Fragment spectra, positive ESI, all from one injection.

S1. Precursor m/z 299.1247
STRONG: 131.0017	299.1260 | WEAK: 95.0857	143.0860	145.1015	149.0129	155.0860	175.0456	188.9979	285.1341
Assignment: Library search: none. No confident formula. Small ions: 155.0860 C12H11+, 145.1015 C11H13+, 143.0860 C11H11+, 95.0857 C7H11+. RT = 1010 s

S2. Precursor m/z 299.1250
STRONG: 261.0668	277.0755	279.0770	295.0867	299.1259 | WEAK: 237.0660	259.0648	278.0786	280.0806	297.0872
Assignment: Reads as metal adduct ion. Estimated probability 0.54. RT = 990 s

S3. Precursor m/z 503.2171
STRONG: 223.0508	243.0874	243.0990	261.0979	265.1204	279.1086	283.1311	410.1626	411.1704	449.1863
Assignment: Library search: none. No confident formula. Neutral losses: 3 H2O to 449.1863. RT = 994 s

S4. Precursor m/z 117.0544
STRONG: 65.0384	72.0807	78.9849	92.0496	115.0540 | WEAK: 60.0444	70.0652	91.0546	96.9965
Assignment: Tentative composition C5H9O3+. This spectrum alone may not be enough to confirm it. Some main peaks are unassigned, so the spectrum may be mixed. RT = 1003 s

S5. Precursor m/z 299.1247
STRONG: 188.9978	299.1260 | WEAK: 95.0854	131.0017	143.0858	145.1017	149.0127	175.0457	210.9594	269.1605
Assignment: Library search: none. No confident formula. Small ions: 145.1017 C11H13+, 143.0858 C11H11+, 95.0854 C7H11+. RT = 1009 s

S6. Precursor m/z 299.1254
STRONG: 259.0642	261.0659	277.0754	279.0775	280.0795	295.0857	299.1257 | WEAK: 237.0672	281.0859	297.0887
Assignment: Reads as metal adduct ion. Estimated probability 0.54. RT = 993 s

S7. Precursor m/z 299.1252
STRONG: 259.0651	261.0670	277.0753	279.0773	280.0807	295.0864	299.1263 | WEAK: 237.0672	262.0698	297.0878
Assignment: Reads as metal adduct ion. Estimated probability 0.54. RT = 991 s

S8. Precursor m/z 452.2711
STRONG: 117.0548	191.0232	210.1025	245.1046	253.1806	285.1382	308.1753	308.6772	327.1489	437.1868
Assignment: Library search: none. No confident formula. Small ions: 117.0548 C5H9O3+. RT = 1002 s

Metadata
Source: Pseudomonas aurantiaca
Mass spectrometer: maXis
Preparation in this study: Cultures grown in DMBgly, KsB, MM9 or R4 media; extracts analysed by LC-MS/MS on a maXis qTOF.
Medium: KsB
Strain: PB-St2
Title: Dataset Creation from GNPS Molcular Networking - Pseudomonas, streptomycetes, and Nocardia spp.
